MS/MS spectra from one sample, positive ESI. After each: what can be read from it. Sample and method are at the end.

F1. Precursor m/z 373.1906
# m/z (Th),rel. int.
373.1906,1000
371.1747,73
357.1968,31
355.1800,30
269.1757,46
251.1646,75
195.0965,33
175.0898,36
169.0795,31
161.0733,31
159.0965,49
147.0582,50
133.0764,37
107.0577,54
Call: Mass differences fit H2O to 355.1800. Observed at 233 s.

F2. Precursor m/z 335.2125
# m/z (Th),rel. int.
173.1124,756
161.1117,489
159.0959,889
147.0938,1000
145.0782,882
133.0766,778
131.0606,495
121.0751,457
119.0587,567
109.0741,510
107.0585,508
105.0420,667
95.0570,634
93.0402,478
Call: By mass alone: 131.0606 C8H7N2+. Observed at 249 s.

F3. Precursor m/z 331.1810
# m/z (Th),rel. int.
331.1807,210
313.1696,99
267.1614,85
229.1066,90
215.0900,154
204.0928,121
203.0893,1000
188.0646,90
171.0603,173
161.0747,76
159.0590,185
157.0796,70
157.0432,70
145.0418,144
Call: Formula candidates: C14H27N4O3S+ 0.54. Top candidate: [M+H]+ of C14H26N4O3S. Assuming C14H27N4O3S+: assigned ions: 313.1696 C14H25N4O2S+, 161.0747 C6H13N2OS+, 159.0590 C6H11N2OS+, 157.0796 C7H13N2S+, 157.0432 C6H9N2OS+. Observed at 240 s.

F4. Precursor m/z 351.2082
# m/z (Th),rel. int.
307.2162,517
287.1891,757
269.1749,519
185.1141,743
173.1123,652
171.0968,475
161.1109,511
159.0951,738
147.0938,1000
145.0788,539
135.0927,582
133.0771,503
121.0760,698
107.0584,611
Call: By mass alone: 121.0760 C7H9N2+. Observed at 228 s.

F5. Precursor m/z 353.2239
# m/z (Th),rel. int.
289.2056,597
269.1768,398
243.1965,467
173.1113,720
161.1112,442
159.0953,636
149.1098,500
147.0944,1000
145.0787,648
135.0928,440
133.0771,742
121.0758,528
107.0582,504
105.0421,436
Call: By mass alone: 121.0758 C7H9N2+. Observed at 219 s.

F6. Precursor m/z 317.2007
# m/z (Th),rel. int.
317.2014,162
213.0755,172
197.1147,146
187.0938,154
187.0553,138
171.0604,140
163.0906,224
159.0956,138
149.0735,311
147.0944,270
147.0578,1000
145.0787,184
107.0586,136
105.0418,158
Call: Not annotated. Observed at 251 s.

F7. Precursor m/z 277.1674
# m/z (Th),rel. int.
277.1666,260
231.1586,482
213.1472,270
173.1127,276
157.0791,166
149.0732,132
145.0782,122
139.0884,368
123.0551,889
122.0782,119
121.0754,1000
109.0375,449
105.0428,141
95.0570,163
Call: By mass alone: 123.0551 C6H7N2O+. Observed at 238 s.

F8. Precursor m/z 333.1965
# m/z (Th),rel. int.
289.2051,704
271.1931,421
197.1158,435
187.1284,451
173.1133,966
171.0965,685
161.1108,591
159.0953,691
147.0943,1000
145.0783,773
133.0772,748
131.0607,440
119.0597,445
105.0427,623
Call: Mass differences fit CO2 to 289.2051. By mass alone: 131.0607 C8H7N2+. Observed at 228 s.

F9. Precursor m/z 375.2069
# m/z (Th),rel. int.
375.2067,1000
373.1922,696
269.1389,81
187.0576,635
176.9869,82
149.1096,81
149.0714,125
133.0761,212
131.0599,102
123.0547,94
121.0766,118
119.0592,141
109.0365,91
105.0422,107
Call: Unknown. Observed at 249 s.

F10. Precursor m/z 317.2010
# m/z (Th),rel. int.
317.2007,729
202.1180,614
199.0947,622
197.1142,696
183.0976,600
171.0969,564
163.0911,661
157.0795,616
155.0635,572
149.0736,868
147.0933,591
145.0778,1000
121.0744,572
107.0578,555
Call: No annotation. Observed at 225 s.

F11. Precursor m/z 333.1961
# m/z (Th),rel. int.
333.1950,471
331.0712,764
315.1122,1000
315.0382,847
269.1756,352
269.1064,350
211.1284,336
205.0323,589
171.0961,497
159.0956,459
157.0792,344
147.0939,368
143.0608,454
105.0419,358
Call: By mass alone: 143.0608 C9H7N2+. Observed at 225 s.

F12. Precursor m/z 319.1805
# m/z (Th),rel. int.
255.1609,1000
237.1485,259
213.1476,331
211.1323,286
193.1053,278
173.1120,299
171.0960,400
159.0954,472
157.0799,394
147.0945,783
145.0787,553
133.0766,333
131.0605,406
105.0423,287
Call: Tentative composition C21H23N2O+. This ion alone may not settle the call. Some main peaks are unassigned, so the spectrum may be mixed. Observed at 219 s.

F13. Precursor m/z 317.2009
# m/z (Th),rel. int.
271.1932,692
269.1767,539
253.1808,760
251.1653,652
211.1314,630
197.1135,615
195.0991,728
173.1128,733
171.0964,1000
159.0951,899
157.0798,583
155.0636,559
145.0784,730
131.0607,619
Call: By mass alone: 131.0607 C8H7N2+. Observed at 238 s.

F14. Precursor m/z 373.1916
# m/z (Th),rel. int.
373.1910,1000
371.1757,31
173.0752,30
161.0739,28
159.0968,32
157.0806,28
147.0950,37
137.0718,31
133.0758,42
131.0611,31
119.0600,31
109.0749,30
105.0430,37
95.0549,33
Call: Tentative composition C24H25N2O2+. This ion alone may not settle the call. Observed at 222 s.

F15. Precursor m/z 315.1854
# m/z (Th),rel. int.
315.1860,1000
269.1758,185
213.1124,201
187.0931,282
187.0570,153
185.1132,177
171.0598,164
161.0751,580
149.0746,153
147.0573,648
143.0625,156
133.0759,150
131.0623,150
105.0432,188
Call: No annotation. Observed at 253 s.

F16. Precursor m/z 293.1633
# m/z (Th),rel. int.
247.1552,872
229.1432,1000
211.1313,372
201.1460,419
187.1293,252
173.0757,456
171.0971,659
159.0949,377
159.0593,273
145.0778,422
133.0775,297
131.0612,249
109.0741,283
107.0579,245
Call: Unassigned. Observed at 218 s.

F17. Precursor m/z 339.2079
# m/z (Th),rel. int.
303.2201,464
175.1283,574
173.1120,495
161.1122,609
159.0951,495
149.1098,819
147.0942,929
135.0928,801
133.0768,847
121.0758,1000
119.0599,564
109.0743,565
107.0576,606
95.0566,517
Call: By mass alone: 121.0758 C7H9N2+, 119.0599 C7H7N2+. Observed at 243 s.

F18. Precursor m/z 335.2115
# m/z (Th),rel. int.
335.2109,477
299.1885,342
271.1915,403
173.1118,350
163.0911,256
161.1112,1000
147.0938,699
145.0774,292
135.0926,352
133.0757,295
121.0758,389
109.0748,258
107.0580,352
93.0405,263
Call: By mass alone: 121.0758 C7H9N2+. Observed at 275 s.

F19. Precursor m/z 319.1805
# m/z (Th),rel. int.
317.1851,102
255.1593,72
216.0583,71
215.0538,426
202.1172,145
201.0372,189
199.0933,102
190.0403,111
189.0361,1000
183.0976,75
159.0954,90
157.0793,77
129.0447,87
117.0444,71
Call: By mass alone: 129.0447 C8H5N2+, 117.0444 C7H5N2+. Observed at 226 s.

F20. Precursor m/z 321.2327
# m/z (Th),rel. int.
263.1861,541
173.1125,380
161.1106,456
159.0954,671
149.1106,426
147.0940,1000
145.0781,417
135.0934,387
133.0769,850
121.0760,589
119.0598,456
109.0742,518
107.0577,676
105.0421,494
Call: By mass alone: 121.0760 C7H9N2+. Observed at 251 s.

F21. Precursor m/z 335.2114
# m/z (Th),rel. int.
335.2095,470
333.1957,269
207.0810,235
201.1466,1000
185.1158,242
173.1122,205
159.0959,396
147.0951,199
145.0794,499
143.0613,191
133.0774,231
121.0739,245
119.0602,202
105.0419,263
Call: By mass alone: 119.0602 C7H7N2+. Observed at 269 s.

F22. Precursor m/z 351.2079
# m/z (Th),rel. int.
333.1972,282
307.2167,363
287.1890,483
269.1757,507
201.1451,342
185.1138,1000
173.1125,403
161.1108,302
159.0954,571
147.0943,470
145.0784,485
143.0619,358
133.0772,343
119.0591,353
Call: Mass differences fit H2O to 333.1972, CO2 to 307.2167. Observed at 226 s.

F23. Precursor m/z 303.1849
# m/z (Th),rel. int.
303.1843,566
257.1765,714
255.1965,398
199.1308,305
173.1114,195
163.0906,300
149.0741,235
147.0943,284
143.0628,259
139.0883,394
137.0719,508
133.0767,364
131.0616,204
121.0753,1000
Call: Unassigned. Observed at 275 s.

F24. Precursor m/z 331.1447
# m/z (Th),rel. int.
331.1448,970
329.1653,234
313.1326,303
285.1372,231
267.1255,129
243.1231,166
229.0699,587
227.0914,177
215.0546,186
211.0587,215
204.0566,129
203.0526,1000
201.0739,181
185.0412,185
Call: Mass differences fit H2O to 313.1326. Observed at 257 s.

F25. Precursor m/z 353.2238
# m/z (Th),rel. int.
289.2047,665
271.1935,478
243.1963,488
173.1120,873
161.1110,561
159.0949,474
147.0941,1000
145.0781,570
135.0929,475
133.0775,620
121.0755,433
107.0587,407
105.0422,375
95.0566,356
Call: No confident match or formula. Observed at 218 s.

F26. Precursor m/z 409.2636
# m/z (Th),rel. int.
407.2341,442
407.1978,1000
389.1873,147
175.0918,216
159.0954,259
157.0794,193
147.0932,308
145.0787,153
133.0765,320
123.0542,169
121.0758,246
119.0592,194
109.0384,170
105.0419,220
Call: By mass alone: 121.0758 C7H9N2+. Observed at 220 s.

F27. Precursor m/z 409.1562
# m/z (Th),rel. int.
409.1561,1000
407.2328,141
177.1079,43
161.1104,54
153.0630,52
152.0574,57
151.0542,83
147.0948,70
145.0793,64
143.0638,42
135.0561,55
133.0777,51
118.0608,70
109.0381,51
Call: Unknown. Observed at 252 s.

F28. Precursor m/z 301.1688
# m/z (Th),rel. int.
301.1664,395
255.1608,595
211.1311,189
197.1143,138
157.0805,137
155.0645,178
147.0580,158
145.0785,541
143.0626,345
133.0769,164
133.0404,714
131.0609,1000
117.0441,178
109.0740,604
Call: Unknown. Observed at 271 s.

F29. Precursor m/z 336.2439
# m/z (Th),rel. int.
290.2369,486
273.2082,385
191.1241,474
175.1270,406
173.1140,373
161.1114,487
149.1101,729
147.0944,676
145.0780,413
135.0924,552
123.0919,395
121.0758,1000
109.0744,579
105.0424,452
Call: Mass differences fit CH2O2 to 290.2369. By mass alone: 123.0919 C7H11N2+, 121.0758 C7H9N2+. Observed at 258 s.

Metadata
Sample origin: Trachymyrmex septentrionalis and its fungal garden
MS platform: impact HD
Run details: extract: dichloromethane:methanol 2:1; chamber: bottom; material: fungus garden; latitude and longitude as deposited: 39.75 N, 74.58 W
Title: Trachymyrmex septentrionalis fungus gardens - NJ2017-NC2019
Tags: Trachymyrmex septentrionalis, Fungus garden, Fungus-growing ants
